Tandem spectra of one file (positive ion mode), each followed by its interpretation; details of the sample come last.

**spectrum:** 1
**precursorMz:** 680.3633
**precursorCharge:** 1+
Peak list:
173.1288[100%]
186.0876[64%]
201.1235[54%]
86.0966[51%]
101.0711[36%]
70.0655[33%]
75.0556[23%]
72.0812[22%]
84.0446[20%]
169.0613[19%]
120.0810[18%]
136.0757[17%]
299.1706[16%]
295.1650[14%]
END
Tentative composition C31H50N7O10+. Confidence 0.69. RT = 162 s.
Assigned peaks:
295.1650 C15H23N2O4+
201.1235 C9H17N2O3+
186.0876 C7H12N3O3+
173.1288 C8H17N2O2+
169.0613 C7H9N2O3+
136.0757 C8H10NO+
120.0810 C8H10N+
101.0711 C4H9N2O+
86.0966 C5H12N+
84.0446 C4H6NO+
75.0556 C2H7N2O+
72.0812 C4H10N+
70.0655 C4H8N+

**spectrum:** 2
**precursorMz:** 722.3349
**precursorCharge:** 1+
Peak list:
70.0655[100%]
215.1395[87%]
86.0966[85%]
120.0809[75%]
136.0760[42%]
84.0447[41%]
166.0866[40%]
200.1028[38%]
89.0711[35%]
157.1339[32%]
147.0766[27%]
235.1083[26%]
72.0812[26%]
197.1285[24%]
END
Ion C32H48N7O12+, likely [M+H]+ of C32H47N7O12; structure open. Confidence 0.82. RT = 165 s.
Assigned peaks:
235.1083 C12H15N2O3+
215.1395 C10H19N2O3+
200.1028 C8H14N3O3+
197.1285 C10H17N2O2+
166.0866 C9H12NO2+
157.1339 C8H17N2O+
147.0766 C5H11N2O3+
136.0760 C8H10NO+
120.0809 C8H10N+
89.0711 C3H9N2O+
86.0966 C5H12N+
84.0447 C4H6NO+
72.0812 C4H10N+
70.0655 C4H8N+

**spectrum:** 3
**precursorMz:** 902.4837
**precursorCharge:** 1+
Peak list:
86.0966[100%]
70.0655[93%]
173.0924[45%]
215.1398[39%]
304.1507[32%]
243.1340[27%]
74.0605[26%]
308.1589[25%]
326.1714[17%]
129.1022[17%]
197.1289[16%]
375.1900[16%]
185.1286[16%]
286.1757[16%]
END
Tentative composition C39H68N9O15+. Confidence 0.66. RT = 167 s.
Assigned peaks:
375.1900 C16H23N8O3+
308.1589 C11H18N9O2+
286.1757 C13H24N3O4+
243.1340 C11H19N2O4+
215.1398 C10H19N2O3+
197.1289 C10H17N2O2+
185.1286 C9H17N2O2+
173.0924 C7H13N2O3+
86.0966 C5H12N+
74.0605 C3H8NO+
70.0655 C4H8N+

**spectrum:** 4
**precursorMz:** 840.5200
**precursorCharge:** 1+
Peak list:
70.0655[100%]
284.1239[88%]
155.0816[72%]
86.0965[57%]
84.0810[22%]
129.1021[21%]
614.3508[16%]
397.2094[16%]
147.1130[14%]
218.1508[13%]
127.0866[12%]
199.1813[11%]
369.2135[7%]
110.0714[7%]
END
Ion C39H70N9O11+, likely [M+H]+ of C39H69N9O11; structure open. Confidence 0.75. RT = 162 s.
Assigned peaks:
614.3508 C27H48N7O9+
284.1239 C12H18N3O5+
218.1508 C9H20N3O3+
199.1813 C11H23N2O+
155.0816 C7H11N2O2+
147.1130 C6H15N2O2+
127.0866 C6H11N2O+
110.0714 C5H8N3+
86.0965 C5H12N+
84.0810 C5H10N+
70.0655 C4H8N+

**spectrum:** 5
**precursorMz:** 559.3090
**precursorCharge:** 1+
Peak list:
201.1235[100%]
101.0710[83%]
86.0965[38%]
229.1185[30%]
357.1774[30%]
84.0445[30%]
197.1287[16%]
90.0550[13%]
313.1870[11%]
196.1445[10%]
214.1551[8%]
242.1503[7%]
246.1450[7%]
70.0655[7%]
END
Ion C24H43N6O9+, likely [M+H]+ of C24H42N6O9; structure open. Confidence 0.81. RT = 159 s.
Ranked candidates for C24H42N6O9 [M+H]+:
CC(C)CC(NC(=O)C(N)CC(=O)O)C(=O)NC(CCC(N)=O)C(=O)NC(CC(C)C)C(=O)NC(C)C(=O)O (in silico) (10%)
something else (90%)
Assigned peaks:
357.1774 C15H25N4O6+
246.1450 C10H20N3O4+
242.1503 C11H20N3O3+
229.1185 C10H17N2O4+
214.1551 C10H20N3O2+
201.1235 C9H17N2O3+
197.1287 C10H17N2O2+
196.1445 C10H18N3O+
101.0710 C4H9N2O+
90.0550 C3H8NO2+
86.0965 C5H12N+
84.0445 C4H6NO+
70.0655 C4H8N+

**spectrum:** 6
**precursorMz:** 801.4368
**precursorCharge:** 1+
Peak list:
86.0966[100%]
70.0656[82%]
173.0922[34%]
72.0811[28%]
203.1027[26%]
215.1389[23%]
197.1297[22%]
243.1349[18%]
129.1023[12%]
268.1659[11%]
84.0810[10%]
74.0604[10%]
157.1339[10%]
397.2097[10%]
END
Fragments with one fitting formula: 173.0922 C7H13N2O3+, 157.1339 C8H17N2O+, 86.0966 C5H12N+, 84.0810 C5H10N+, 74.0604 C3H8NO+, 72.0811 C4H10N+, 70.0656 C4H8N+. Commonly read as 86.0966 (leucine or isoleucine immonium), 70.0656 (proline immonium), though other structures fit. No confident formula. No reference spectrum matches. RT = 164 s

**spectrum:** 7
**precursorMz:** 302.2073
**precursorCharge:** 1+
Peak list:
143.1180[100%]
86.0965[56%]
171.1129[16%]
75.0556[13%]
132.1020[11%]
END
Tentatively Gly-Leu-Ile, CCC(C)C(NC(=O)C(CC(C)C)NC(=O)CN)C(=O)O or a related isomer (C14H27N3O4, [M+H]+). Confidence 0.50. RT = 156 s.
Ranked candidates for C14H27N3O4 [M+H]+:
Gly-Ile-Ile, CCC(C)C(NC(=O)C(NC(=O)CN)C(C)CC)C(=O)O (17%)
Gly-Leu-Ile, CCC(C)C(NC(=O)C(CC(C)C)NC(=O)CN)C(=O)O (5%)
Gly-Ile-Leu, CCC(C)C(NC(=O)CN)C(=O)NC(CC(C)C)C(=O)O (4%)
something else (74%)
Assigned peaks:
171.1129 C8H15N2O2+
143.1180 C7H15N2O+
132.1020 C6H14NO2+
86.0965 C5H12N+
75.0556 C2H7N2O+

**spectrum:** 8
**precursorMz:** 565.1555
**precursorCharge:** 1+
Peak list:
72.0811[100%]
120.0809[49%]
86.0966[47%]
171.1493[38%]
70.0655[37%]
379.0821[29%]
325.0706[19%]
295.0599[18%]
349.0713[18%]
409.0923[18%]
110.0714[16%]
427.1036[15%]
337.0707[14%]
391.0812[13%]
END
Fragments with one fitting formula: 120.0809 C8H10N+, 110.0714 C5H8N3+, 86.0966 C5H12N+, 72.0811 C4H10N+, 70.0655 C4H8N+. Commonly read as 120.0809 (phenylalanine immonium), 110.0714 (histidine immonium), 86.0966 (leucine or isoleucine immonium), though other structures fit. No confident formula. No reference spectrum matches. RT = 158 s

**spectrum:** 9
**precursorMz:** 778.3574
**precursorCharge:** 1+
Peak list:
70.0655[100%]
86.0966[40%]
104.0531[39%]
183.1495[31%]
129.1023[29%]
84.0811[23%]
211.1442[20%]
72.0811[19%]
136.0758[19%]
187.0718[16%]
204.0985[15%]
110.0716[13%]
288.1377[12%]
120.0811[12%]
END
Fragments with one fitting formula: 136.0758 C8H10NO+, 120.0811 C8H10N+, 86.0966 C5H12N+, 84.0811 C5H10N+, 72.0811 C4H10N+, 70.0655 C4H8N+. Commonly read as 136.0758 (tyrosine immonium), 86.0966 (leucine or isoleucine immonium), 84.0811 (lysine or pipecolate immonium), though other structures fit. No confident formula. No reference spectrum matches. RT = 163 s

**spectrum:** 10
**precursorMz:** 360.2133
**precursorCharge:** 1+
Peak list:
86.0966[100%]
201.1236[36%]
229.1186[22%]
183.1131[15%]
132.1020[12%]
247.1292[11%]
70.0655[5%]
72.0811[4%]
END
Tentatively Leu-Asp-Ile, CCC(C)C(NC(=O)C(CC(=O)O)NC(=O)C(N)CC(C)C)C(=O)O or a related isomer (C16H29N3O6, [M+H]+). Confidence 0.51. RT = 164 s.
Ranked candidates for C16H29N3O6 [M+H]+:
Ile-Asp-Ile, CCC(C)C(N)C(=O)NC(CC(=O)O)C(=O)NC(C(=O)O)C(C)CC (13%)
Leu-Asp-Ile, CCC(C)C(NC(=O)C(CC(=O)O)NC(=O)C(N)CC(C)C)C(=O)O (8%)
Ile-Asp-Leu, CCC(C)C(N)C(=O)NC(CC(=O)O)C(=O)NC(CC(C)C)C(=O)O (6%)
Leu-Asp-Leu, CC(C)CC(N)C(=O)NC(CC(=O)O)C(=O)NC(CC(C)C)C(=O)O (6%)
something else (67%)
Assigned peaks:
247.1292 C10H19N2O5+
229.1186 C10H17N2O4+
201.1236 C9H17N2O3+
183.1131 C9H15N2O2+
132.1020 C6H14NO2+
86.0966 C5H12N+
72.0811 C4H10N+
70.0655 C4H8N+

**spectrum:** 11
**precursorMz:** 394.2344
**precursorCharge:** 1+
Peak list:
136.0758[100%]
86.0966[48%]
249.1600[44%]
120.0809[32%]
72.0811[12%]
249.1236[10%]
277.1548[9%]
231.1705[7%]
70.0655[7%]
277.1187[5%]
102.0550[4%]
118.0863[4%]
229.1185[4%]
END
Ion C20H32N3O5+, likely [M+H]+ of C20H31N3O5; structure open. Confidence 0.98. RT = 160 s.
Ranked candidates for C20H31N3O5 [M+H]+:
Tyr-Val-Leu, CC(C)CC(NC(=O)C(NC(=O)C(N)Cc1ccc(O)cc1)C(C)C)C(=O)O (7%)
Val-Tyr-Ile, CCC(C)C(NC(=O)C(Cc1ccc(O)cc1)NC(=O)C(N)C(C)C)C(=O)O (3%)
something else (90%)
Assigned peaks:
277.1548 C15H21N2O3+
277.1187 C14H17N2O4+
249.1600 C14H21N2O2+
249.1236 C13H17N2O3+
231.1705 C11H23N2O3+
229.1185 C10H17N2O4+
136.0758 C8H10NO+
120.0809 C8H10N+
118.0863 C5H12NO2+
102.0550 C4H8NO2+
86.0966 C5H12N+
72.0811 C4H10N+
70.0655 C4H8N+

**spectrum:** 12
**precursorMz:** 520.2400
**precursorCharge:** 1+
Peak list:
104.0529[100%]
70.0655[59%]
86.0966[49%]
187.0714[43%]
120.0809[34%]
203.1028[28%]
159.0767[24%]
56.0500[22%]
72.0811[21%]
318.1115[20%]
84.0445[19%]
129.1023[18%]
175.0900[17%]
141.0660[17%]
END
Fragments with one fitting formula: 159.0767 C6H11N2O3+, 141.0660 C6H9N2O2+, 120.0809 C8H10N+, 86.0966 C5H12N+, 84.0445 C4H6NO+, 72.0811 C4H10N+, 70.0655 C4H8N+, 56.0500 C3H6N+. Commonly read as 120.0809 (phenylalanine immonium), 86.0966 (leucine or isoleucine immonium), 84.0445 (glutamate or glutamine fragment), though other structures fit. No confident formula. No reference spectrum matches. RT = 157 s

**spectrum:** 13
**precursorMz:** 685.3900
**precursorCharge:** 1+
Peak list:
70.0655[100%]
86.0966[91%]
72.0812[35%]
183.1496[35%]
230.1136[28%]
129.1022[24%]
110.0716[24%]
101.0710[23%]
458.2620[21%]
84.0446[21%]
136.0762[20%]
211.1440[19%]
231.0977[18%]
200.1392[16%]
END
Tentative composition C30H53N8O10+. Confidence 0.70. RT = 165 s.
Assigned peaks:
458.2620 C20H36N5O7+
231.0977 C9H15N2O5+
230.1136 C9H16N3O4+
211.1440 C11H19N2O2+
200.1392 C9H18N3O2+
183.1496 C10H19N2O+
136.0762 C8H10NO+
110.0716 C5H8N3+
101.0710 C4H9N2O+
86.0966 C5H12N+
84.0446 C4H6NO+
72.0812 C4H10N+
70.0655 C4H8N+

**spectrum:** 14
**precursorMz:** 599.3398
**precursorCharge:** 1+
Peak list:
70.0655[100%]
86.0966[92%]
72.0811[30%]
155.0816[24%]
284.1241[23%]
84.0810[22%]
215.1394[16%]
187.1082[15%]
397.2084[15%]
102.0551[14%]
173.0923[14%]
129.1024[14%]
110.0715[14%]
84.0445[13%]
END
Tentative composition C27H47N6O9+. Confidence 0.71. RT = 162 s.
Assigned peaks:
397.2084 C18H29N4O6+
284.1241 C12H18N3O5+
215.1394 C10H19N2O3+
187.1082 C8H15N2O3+
173.0923 C7H13N2O3+
155.0816 C7H11N2O2+
110.0715 C5H8N3+
102.0551 C4H8NO2+
86.0966 C5H12N+
84.0810 C5H10N+
84.0445 C4H6NO+
72.0811 C4H10N+
70.0655 C4H8N+

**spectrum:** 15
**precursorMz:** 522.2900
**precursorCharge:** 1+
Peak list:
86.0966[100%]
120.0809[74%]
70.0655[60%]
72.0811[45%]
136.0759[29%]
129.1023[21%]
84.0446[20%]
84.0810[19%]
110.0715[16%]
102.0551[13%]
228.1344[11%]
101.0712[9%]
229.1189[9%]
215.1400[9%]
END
Tentative composition C25H40N5O7+. Confidence 0.67. RT = 163 s.
Assigned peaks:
229.1189 C10H17N2O4+
228.1344 C10H18N3O3+
215.1400 C10H19N2O3+
136.0759 C8H10NO+
120.0809 C8H10N+
110.0715 C5H8N3+
102.0551 C4H8NO2+
101.0712 C4H9N2O+
86.0966 C5H12N+
84.0810 C5H10N+
84.0446 C4H6NO+
72.0811 C4H10N+
70.0655 C4H8N+

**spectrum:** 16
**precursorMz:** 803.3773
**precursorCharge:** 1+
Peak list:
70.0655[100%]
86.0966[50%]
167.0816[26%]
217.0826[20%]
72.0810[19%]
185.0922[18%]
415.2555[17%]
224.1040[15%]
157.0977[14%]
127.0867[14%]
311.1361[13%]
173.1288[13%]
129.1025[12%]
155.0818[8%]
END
Ion C33H55N8O15+, likely [M+H]+ of C33H54N8O15; structure open. Class: Polypeptides. Confidence 0.78. RT = 159 s.
Assigned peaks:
224.1040 C10H14N3O3+
185.0922 C8H13N2O3+
173.1288 C8H17N2O2+
167.0816 C8H11N2O2+
157.0977 C7H13N2O2+
155.0818 C7H11N2O2+
127.0867 C6H11N2O+
86.0966 C5H12N+
72.0810 C4H10N+
70.0655 C4H8N+

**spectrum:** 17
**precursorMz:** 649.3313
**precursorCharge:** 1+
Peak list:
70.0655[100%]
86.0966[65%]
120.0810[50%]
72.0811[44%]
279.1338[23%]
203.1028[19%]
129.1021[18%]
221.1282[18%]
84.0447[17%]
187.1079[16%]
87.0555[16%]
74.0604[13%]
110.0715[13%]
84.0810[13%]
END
Ion C29H45N8O9+, likely [M+H]+ of C29H44N8O9; structure open. A better scan would help confirm this. Confidence 0.78. RT = 164 s.
Assigned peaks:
279.1338 C14H19N2O4+
221.1282 C12H17N2O2+
203.1028 C8H15N2O4+
187.1079 C8H15N2O3+
120.0810 C8H10N+
110.0715 C5H8N3+
87.0555 C3H7N2O+
86.0966 C5H12N+
84.0810 C5H10N+
84.0447 C4H6NO+
74.0604 C3H8NO+
72.0811 C4H10N+
70.0655 C4H8N+

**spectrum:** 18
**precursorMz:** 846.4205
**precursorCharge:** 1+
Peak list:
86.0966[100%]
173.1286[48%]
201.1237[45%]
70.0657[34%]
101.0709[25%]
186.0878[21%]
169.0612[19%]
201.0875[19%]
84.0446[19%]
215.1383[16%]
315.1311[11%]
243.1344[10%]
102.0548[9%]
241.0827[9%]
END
Ion C35H60N9O15+, likely [M+H]+ of C35H59N9O15; structure open. Class: Carboxylic acids and derivatives. Confidence 0.86. RT = 157 s.
Assigned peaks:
201.1237 C9H17N2O3+
201.0875 C8H13N2O4+
186.0878 C7H12N3O3+
173.1286 C8H17N2O2+
169.0612 C7H9N2O3+
102.0548 C4H8NO2+
101.0709 C4H9N2O+
86.0966 C5H12N+
84.0446 C4H6NO+
70.0657 C4H8N+

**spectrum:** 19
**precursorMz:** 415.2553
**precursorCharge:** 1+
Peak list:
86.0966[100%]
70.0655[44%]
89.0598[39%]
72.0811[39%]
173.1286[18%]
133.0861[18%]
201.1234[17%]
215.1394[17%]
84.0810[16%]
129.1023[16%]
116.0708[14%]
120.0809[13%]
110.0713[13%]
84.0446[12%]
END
Fragments with one fitting formula: 133.0861 C6H13O3+, 120.0809 C8H10N+, 116.0708 C5H10NO2+, 110.0713 C5H8N3+, 89.0598 C4H9O2+, 86.0966 C5H12N+, 84.0810 C5H10N+, 84.0446 C4H6NO+, 72.0811 C4H10N+, 70.0655 C4H8N+. Commonly read as 133.0861 (polyethylene glycol unit), 89.0598 (polyethylene glycol unit), 86.0966 (leucine or isoleucine immonium), though other structures fit. Candidate ion formulas, none certain: C19H35N4O6+ 0.23. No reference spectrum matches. RT = 156 s

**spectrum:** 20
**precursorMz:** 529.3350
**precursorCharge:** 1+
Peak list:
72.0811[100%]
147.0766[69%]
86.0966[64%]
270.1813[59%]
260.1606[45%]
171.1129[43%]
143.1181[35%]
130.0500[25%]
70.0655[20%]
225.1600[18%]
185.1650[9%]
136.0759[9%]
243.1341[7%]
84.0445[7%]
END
Ion C24H45N6O7+, likely [M+H]+ of C24H44N6O7; structure open. Class: Carboxylic acids and derivatives. Confidence 0.89. RT = 165 s.
Assigned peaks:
270.1813 C13H24N3O3+
260.1606 C11H22N3O4+
243.1341 C11H19N2O4+
225.1600 C12H21N2O2+
185.1650 C10H21N2O+
171.1129 C8H15N2O2+
147.0766 C5H11N2O3+
143.1181 C7H15N2O+
136.0759 C8H10NO+
130.0500 C5H8NO3+
86.0966 C5H12N+
84.0445 C4H6NO+
72.0811 C4H10N+
70.0655 C4H8N+

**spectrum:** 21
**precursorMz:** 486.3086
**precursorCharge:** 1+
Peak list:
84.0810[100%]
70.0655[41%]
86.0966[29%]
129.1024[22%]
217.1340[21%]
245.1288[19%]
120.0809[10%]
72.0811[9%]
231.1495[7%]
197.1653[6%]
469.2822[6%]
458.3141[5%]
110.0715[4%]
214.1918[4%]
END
Ion C26H40N5O4+, likely [M+H]+ of C26H39N5O4; structure open. Class: Carboxylic acids and derivatives. Confidence 0.80. RT = 166 s.
Ranked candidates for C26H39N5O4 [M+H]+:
CC(C)CC1NC(=O)C(CCCCN)NC(=O)C(Cc2ccccc2)NC(=O)C2CCCN2C1=O (in silico) (8%)
CCC(C)C1NC(=O)C(CCCCN)NC(=O)C(Cc2ccccc2)NC(=O)C2CCCN2C1=O (in silico) (6%)
something else (86%)
Assigned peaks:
469.2822 C26H37N4O4+
458.3141 C25H40N5O3+
245.1288 C14H17N2O2+
231.1495 C14H19N2O+
217.1340 C13H17N2O+
214.1918 C11H24N3O+
197.1653 C11H21N2O+
120.0809 C8H10N+
110.0715 C5H8N3+
86.0966 C5H12N+
84.0810 C5H10N+
72.0811 C4H10N+
70.0655 C4H8N+

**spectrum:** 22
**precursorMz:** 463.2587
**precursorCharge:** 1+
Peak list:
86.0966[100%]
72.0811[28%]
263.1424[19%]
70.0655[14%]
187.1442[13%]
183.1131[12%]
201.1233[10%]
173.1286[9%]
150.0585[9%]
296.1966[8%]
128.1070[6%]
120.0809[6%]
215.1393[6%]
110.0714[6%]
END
Ion C20H39N4O6S+, likely [M+H]+ of C20H38N4O6S; structure open. Confidence 0.80. RT = 161 s.
Assigned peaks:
296.1966 C15H26N3O3+
263.1424 C11H23N2O3S+
215.1393 C10H19N2O3+
201.1233 C9H17N2O3+
187.1442 C9H19N2O2+
183.1131 C9H15N2O2+
173.1286 C8H17N2O2+
150.0585 C5H12NO2S+
128.1070 C7H14NO+
120.0809 C8H10N+
110.0714 C5H8N3+
86.0966 C5H12N+
72.0811 C4H10N+
70.0655 C4H8N+

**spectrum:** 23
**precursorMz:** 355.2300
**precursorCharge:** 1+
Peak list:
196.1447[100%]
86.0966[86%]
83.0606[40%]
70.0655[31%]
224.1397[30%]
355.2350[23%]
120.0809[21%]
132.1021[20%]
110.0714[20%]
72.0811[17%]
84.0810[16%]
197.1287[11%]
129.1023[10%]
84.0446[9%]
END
Fragments with one fitting formula: 132.1021 C6H14NO2+, 120.0809 C8H10N+, 110.0714 C5H8N3+, 86.0966 C5H12N+, 84.0810 C5H10N+, 84.0446 C4H6NO+, 83.0606 C4H7N2+, 72.0811 C4H10N+, 70.0655 C4H8N+. Commonly read as 120.0809 (phenylalanine immonium), 110.0714 (histidine immonium), 86.0966 (leucine or isoleucine immonium), though other structures fit. No confident formula. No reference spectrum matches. RT = 158 s

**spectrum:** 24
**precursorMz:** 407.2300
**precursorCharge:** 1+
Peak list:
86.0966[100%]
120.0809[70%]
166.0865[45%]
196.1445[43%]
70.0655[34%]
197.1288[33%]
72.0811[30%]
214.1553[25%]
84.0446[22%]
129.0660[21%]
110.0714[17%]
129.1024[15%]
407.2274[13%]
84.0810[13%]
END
Tentatively Gln-Ile-Phe, CCC(C)C(NC(=O)C(N)CCC(N)=O)C(=O)NC(Cc1ccccc1)C(=O)O or a related isomer (C20H30N4O5, [M+H]+). Class: Polypeptides. Confidence 0.52. RT = 164 s.
Ranked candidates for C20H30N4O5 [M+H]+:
Gln-Ile-Phe, CCC(C)C(NC(=O)C(N)CCC(N)=O)C(=O)NC(Cc1ccccc1)C(=O)O (26%)
Gln-Leu-Phe, CC(C)CC(NC(=O)C(N)CCC(N)=O)C(=O)NC(Cc1ccccc1)C(=O)O (8%)
something else (66%)
Assigned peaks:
407.2274 C20H31N4O5+ precursor
214.1553 C10H20N3O2+
197.1288 C10H17N2O2+
196.1445 C10H18N3O+
166.0865 C9H12NO2+
129.0660 C5H9N2O2+
120.0809 C8H10N+
110.0714 C5H8N3+
86.0966 C5H12N+
84.0810 C5H10N+
84.0446 C4H6NO+
72.0811 C4H10N+
70.0655 C4H8N+

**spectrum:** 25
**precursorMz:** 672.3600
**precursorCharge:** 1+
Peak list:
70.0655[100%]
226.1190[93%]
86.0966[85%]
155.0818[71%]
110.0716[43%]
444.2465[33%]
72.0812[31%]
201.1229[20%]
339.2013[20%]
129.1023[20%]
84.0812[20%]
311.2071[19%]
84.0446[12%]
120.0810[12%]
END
Tentative composition C29H50N7O11+. Confidence 0.62. RT = 166 s.
Assigned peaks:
339.2013 C15H31O8+
226.1190 C10H16N3O3+
201.1229 C9H17N2O3+
155.0818 C7H11N2O2+
120.0810 C8H10N+
110.0716 C5H8N3+
86.0966 C5H12N+
84.0812 C5H10N+
84.0446 C4H6NO+
72.0812 C4H10N+
70.0655 C4H8N+

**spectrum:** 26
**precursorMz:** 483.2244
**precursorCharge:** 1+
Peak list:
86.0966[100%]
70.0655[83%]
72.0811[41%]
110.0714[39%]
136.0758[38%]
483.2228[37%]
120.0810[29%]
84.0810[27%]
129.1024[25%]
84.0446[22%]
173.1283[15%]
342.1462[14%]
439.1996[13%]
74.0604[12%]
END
Ion C20H36N4NaO6S+, likely [M+Na]+ of C20H36N4O6S; structure open. A better scan would help confirm this. Confidence 0.92. RT = 156 s.
Ranked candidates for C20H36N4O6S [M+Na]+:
CCC(C)C(NC(=O)C(N)C(C)O)C(=O)NC(CCSC)C(=O)N1CCCC1C(=O)O (in silico) (7%)
CSCCC(NC(=O)C(CC(C)C)NC(=O)C(N)C(C)O)C(=O)N1CCCC1C(=O)O (in silico) (3%)
something else (90%)
Assigned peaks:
483.2228 C20H36N4NaO6S+ precursor
342.1462 C13H25N3NaO4S+
173.1283 C8H17N2O2+
136.0758 C8H10NO+
120.0810 C8H10N+
110.0714 C5H8N3+
86.0966 C5H12N+
84.0810 C5H10N+
84.0446 C4H6NO+
74.0604 C3H8NO+
72.0811 C4H10N+
70.0655 C4H8N+

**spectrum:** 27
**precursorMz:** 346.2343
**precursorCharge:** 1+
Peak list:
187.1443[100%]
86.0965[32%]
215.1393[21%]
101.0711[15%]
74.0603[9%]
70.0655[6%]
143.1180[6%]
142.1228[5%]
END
Tentatively Thr-Leu-Ile, CCC(C)C(NC(=O)C(CC(C)C)NC(=O)C(N)C(C)O)C(=O)O or a related isomer (C16H31N3O5, [M+H]+). Class: Polypeptides. Confidence 0.52. RT = 159 s.
Ranked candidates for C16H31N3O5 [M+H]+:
Thr-Ile-Ile, CCC(C)C(NC(=O)C(NC(=O)C(N)C(C)O)C(C)CC)C(=O)O (13%)
Thr-Ile-Leu, CCC(C)C(NC(=O)C(N)C(C)O)C(=O)NC(CC(C)C)C(=O)O (7%)
Thr-Leu-Ile, CCC(C)C(NC(=O)C(CC(C)C)NC(=O)C(N)C(C)O)C(=O)O (5%)
something else (75%)
Assigned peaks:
215.1393 C10H19N2O3+
187.1443 C9H19N2O2+
143.1180 C7H15N2O+
142.1228 C8H16NO+
101.0711 C4H9N2O+
86.0965 C5H12N+
74.0603 C3H8NO+
70.0655 C4H8N+

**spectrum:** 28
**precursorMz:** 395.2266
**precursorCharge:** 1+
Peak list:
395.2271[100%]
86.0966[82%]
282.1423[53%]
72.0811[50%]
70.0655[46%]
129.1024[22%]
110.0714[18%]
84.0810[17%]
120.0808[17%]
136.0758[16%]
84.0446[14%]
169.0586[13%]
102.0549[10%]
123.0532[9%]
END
Tentative composition C17H32N4NaO5+. Confidence 0.69. RT = 158 s.
Assigned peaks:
395.2271 C17H32N4NaO5+ precursor
282.1423 C11H21N3NaO4+
169.0586 C5H10N2NaO3+
136.0758 C8H10NO+
123.0532 C4H8N2NaO+
120.0808 C8H10N+
110.0714 C5H8N3+
102.0549 C4H8NO2+
86.0966 C5H12N+
84.0810 C5H10N+
84.0446 C4H6NO+
72.0811 C4H10N+
70.0655 C4H8N+

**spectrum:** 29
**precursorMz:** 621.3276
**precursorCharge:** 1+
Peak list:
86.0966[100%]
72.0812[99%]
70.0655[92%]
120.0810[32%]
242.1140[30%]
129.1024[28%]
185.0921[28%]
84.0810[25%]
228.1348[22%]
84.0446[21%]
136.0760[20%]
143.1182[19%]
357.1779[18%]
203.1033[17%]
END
Ion C26H49N6O9S+, likely [M+H]+ of C26H48N6O9S; structure open. Class: Carboxylic acids and derivatives. A better scan would help confirm this. Confidence 0.90. RT = 168 s.
Assigned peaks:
357.1779 C15H25N4O6+
242.1140 C10H16N3O4+
228.1348 C10H18N3O3+
185.0921 C8H13N2O3+
143.1182 C7H15N2O+
136.0760 C8H10NO+
120.0810 C8H10N+
86.0966 C5H12N+
84.0810 C5H10N+
84.0446 C4H6NO+
72.0812 C4H10N+
70.0655 C4H8N+

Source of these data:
Source: Mus musculus
MS platform: Q Exactive
This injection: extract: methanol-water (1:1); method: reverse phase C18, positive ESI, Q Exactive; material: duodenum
Study: ABX 3D Mouse Plates 1-16
MassIVE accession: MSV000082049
